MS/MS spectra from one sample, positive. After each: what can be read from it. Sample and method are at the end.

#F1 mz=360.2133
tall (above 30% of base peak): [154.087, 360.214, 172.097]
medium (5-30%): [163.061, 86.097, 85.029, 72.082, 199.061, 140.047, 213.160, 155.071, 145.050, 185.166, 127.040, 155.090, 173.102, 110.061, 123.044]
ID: Tentative composition C16H30N3O6+. A better scan would help confirm this. Confidence 0.90. It comes off at 4.3 min.
Annotated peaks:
360.214 C16H30N3O6+ precursor
213.160 C11H21N2O2+ loss of C5H9NO4
199.061 C9H11O5+ loss of C7H19N3O
185.166 C10H21N2O+ loss of C6H9NO5
172.097 C8H14NO3+ loss of C8H16N2O3
163.061 C6H11O5+ loss of C10H19N3O
155.071 C8H11O3+
154.087 C8H12NO2+
145.050 C6H9O4+
127.040 C6H7O3+
123.044 C7H7O2+
110.061 C6H8NO+
86.097 C5H12N+
85.029 C4H5O2+
72.082 C4H10N+

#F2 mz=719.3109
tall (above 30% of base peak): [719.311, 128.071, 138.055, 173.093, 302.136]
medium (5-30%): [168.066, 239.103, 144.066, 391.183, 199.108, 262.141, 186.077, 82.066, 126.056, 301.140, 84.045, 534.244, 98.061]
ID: C29H47N6O15+; most likely C29H46N6O15 as [M+H]+. No structure assigned. Confidence 0.82. It comes off at 4.3 min.
Structure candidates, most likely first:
CC(=O)NC1C(O)OC(CO)C(O)C1OC(C)C(=O)NC(C)C(=O)NC(CCC(=O)NC(CCCC(N)C(=O)O)C(=O)NC(C)C(=O)O)C(=O)O as [M+H-H2O]+, p=0.06
CC(=O)NC1C2OCC(O2)C(O)C1OC(C)C(=O)NC(C)C(=O)NC(CCC(=O)NC(CCCC(N)C(=O)O)C(=O)NC(C)C(=O)O)C(=O)O as [M+H]+ (in silico), p=0.06
CC(=O)NC1C2OCC(O2)C(O)C1OC(C)C(=O)NC(C)C(=O)NC(CCC(=O)O)C(=O)NC(CCCC(N)C(=O)O)C(=O)NC(C)C(=O)O as [M+H]+, p=0.03
not listed, p=0.85
Annotated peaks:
719.311 C29H47N6O15+ precursor
302.136 C12H20N3O6+
301.140 C13H21N2O6+
262.141 C10H20N3O5+
239.103 C11H15N2O4+
199.108 C9H15N2O3+
186.077 C8H12NO4+
173.093 C7H13N2O3+
168.066 C8H10NO3+
144.066 C6H10NO3+
138.055 C7H8NO2+
128.071 C6H10NO2+
126.056 C6H8NO2+
98.061 C5H8NO+
84.045 C4H6NO+
82.066 C5H8N+

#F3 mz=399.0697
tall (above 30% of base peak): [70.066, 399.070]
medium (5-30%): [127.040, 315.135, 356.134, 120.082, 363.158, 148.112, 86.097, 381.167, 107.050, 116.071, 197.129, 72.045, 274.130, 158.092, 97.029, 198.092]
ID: By mass alone: 148.112 C10H14N+, 127.040 C6H7O3+, 120.082 C8H10N+, 116.071 C5H10NO2+, 107.050 C7H7O+, 97.029 C5H5O2+, 86.097 C5H12N+, 72.045 C3H6NO+, 70.066 C4H8N+. No confident formula. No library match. It comes off at 4.3 min.

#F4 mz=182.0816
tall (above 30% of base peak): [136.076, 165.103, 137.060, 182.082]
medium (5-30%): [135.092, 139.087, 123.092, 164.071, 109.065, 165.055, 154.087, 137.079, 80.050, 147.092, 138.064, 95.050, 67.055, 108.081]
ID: C9H12NO3+; most likely C9H11NO3 as [M+H]+. No structure assigned. Confidence 0.74. It comes off at 4.3 min.
Annotated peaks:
182.082 C9H12NO3+ precursor
165.055 C9H9O3+ loss of NH3
164.071 C9H10NO2+ loss of H2O
154.087 C8H12NO2+ loss of CO
137.060 C8H9O2+ loss of CH3NO
136.076 C8H10NO+ loss of CH2O2
109.065 C7H9O+ loss of C2H3NO2
108.081 C7H10N+ loss of C2H2O3
95.050 C6H7O+ loss of C3H5NO2
80.050 C5H6N+ loss of C4H6O3
67.055 C5H7+ loss of C4H5NO3

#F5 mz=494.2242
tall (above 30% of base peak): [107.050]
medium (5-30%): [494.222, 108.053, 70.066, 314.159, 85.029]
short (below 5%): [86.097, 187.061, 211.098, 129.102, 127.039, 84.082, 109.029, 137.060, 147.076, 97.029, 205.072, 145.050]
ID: Tentative composition C21H36NO12+. Confidence 0.61. It comes off at 4.3 min.
Annotated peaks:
494.222 C21H36NO12+ precursor
107.050 C7H7O+
85.029 C4H5O2+

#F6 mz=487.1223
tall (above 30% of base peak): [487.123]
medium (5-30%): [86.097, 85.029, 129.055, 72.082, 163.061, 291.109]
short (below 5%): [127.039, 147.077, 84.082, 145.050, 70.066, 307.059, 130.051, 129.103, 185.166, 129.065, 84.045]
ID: Precursor loses C6H12O6 to 307.059. By mass alone: 147.077 C5H11N2O3+, 145.050 C6H9O4+, 130.051 C5H8NO3+, 129.103 C6H13N2O+, 129.055 C6H9O3+, 127.039 C6H7O3+, 86.097 C5H12N+, 85.029 C4H5O2+, 84.082 C5H10N+, 84.045 C4H6NO+, 70.066 C4H8N+. No confident formula. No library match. It comes off at 4.3 min.

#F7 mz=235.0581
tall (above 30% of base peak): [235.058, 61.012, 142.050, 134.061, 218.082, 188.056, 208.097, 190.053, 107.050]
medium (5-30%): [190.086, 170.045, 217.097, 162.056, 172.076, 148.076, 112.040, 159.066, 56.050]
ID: Tentative composition C10H12NaO5+. Another ion of the same compound would help confirm this. Much of the strong signal is not assigned to this ion. It comes off at 4.3 min.

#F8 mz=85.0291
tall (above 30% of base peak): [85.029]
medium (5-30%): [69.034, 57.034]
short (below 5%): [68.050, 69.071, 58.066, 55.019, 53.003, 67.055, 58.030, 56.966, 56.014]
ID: Tentative composition C4H5O2+. It comes off at 4.3 min.

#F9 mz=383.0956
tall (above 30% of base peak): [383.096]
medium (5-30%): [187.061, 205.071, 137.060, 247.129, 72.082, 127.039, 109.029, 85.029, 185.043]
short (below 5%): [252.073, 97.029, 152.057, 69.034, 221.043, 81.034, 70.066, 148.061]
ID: Precursor loses C6H10O5 to 221.043. By mass alone: 148.061 C5H10NO4+, 127.039 C6H7O3+, 109.029 C6H5O2+, 97.029 C5H5O2+, 85.029 C4H5O2+, 81.034 C5H5O+, 72.082 C4H10N+, 70.066 C4H8N+, 69.034 C4H5O+. No confident formula. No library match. It comes off at 4.3 min.

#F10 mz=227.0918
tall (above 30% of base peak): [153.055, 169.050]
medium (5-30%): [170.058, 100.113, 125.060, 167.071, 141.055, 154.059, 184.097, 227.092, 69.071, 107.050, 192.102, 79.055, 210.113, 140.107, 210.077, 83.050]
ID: Tentatively 2,6-dimethoxy-1-acetonylquinol, COC1=CC(=O)C=C(OC)C1(O)CC(C)=O or a related isomer (C11H14O5, [M+H]+). Confidence 0.51. It comes off at 4.3 min.
Structure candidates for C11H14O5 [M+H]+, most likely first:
2,6-dimethoxy-1-acetonylquinol, COC1=CC(=O)C=C(OC)C1(O)CC(C)=O, p=0.34
(2'-oxodelitpyrone A, CCC(=O)C(O)c1c(OC)cc(=O)oc1C, p=0.03
not listed, p=0.63
Annotated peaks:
227.092 C11H15O5+ precursor
170.058 C8H10O4+•
169.050 C8H9O4+ loss of C3H6O
167.071 C9H11O3+ loss of C2H4O2
153.055 C8H9O3+ loss of C3H6O2
141.055 C7H9O3+ loss of C4H6O2
125.060 C7H9O2+ loss of C4H6O3
107.050 C7H7O+ loss of C4H8O4
83.050 C5H7O+ loss of C6H8O4
79.055 C6H7+ loss of C5H8O5
69.071 C5H9+ loss of C6H6O5

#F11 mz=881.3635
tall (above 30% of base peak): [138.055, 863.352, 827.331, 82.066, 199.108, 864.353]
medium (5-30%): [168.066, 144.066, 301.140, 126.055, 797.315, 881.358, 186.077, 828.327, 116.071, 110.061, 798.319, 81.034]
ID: By mass alone: 168.066 C8H10NO3+, 144.066 C6H10NO3+, 138.055 C7H8NO2+, 126.055 C6H8NO2+, 116.071 C5H10NO2+, 110.061 C6H8NO+, 82.066 C5H8N+, 81.034 C5H5O+. No confident formula. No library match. It comes off at 4.4 min.

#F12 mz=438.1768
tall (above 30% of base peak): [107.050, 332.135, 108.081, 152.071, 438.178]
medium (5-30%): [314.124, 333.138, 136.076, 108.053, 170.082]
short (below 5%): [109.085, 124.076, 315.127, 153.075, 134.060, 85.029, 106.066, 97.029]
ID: Tentative composition C21H28NO9+. Confidence 0.83. It comes off at 4.3 min.
Annotated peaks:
438.178 C21H28NO9+ precursor
332.135 C14H22NO8+ loss of C7H6O
314.124 C14H20NO7+ loss of C7H8O2
170.082 C8H12NO3+
152.071 C8H10NO2+
136.076 C8H10NO+
124.076 C7H10NO+
108.081 C7H10N+
107.050 C7H7O+

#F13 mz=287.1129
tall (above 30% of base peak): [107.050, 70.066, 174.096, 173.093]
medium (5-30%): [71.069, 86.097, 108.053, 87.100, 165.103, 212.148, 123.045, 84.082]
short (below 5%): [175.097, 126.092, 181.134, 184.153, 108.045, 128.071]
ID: Precursor loses C6H12O6 to 107.050. By mass alone: 123.045 C7H7O2+, 107.050 C7H7O+, 86.097 C5H12N+, 84.082 C5H10N+, 70.066 C4H8N+. No confident formula. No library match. It comes off at 4.4 min.

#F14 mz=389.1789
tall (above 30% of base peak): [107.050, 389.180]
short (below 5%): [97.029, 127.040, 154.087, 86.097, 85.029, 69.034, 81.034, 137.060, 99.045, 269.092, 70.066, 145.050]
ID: By mass alone: 107.050 C7H7O+. No confident formula. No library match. It comes off at 4.4 min.

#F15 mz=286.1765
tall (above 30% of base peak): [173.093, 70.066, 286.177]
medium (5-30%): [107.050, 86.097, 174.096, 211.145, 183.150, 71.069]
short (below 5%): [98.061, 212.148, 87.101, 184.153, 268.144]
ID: Tentatively Ile-Pro-Gly, CCC(C)C(N)C(=O)N1CCCC1C(=O)NCC(=O)O or a related isomer (C13H23N3O4, [M+H]+). Class: Carboxylic acids and derivatives. Confidence 0.50. It comes off at 4.4 min.
Structure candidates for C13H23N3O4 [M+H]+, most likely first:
Leu-Pro-Gly, CC(C)CC(N)C(=O)N1CCCC1C(=O)NCC(=O)O, p=0.30
Ile-Pro-Gly, CCC(C)C(N)C(=O)N1CCCC1C(=O)NCC(=O)O, p=0.10
not listed, p=0.60
Annotated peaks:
286.177 C13H24N3O4+ precursor
211.145 C11H19N2O2+ loss of C2H5NO2
183.150 C10H19N2O+ loss of C3H5NO3
173.093 C7H13N2O3+ loss of C6H11NO
107.050 C7H7O+ loss of C6H17N3O3
86.097 C5H12N+
70.066 C4H8N+

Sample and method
Source: Cyrtopodium glutiniferum
Mass spectrometer: Q Exactive Plus
Study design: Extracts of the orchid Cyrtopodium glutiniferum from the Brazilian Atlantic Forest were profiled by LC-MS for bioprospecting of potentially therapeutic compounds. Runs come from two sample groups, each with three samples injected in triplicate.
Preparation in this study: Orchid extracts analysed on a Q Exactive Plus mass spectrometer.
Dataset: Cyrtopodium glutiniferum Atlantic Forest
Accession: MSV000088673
